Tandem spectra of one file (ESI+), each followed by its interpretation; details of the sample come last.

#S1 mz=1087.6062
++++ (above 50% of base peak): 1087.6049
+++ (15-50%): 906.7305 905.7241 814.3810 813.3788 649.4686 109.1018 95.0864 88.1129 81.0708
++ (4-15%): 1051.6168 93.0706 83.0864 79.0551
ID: Fragments with one fitting formula: 109.1018 C8H13+, 95.0864 C7H11+, 93.0706 C7H9+, 88.1129 C5H14N+, 83.0864 C6H11+, 81.0708 C6H9+, 79.0551 C6H7+. Formula: undetermined. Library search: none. Eluted at 15.5 min.

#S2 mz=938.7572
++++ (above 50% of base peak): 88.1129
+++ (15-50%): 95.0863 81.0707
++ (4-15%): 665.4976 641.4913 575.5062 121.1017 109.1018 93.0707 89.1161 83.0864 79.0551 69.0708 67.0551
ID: Fragments with one fitting formula: 121.1017 C9H13+, 109.1018 C8H13+, 95.0863 C7H11+, 93.0707 C7H9+, 88.1129 C5H14N+, 83.0864 C6H11+, 81.0707 C6H9+, 79.0551 C6H7+, 69.0708 C5H9+, 67.0551 C5H7+. Formula: undetermined. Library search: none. Eluted at 15.5 min.

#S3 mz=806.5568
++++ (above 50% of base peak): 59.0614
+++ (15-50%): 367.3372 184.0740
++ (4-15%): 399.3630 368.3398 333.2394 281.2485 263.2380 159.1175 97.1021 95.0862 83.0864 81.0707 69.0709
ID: Ion formula probably C42H81NO11P+. A better scan would help confirm this. Much of the strong signal is not assigned to this ion. Eluted at 15.5 min.

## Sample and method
Sample origin: Homo sapiens
MS platform: Q-Exactive
Preparation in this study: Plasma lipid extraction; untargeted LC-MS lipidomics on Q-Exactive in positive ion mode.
Clinical group: early-stage lung cancer
Method: positive mode LC-MS, Q-Exactive
Material: plasma
Dataset: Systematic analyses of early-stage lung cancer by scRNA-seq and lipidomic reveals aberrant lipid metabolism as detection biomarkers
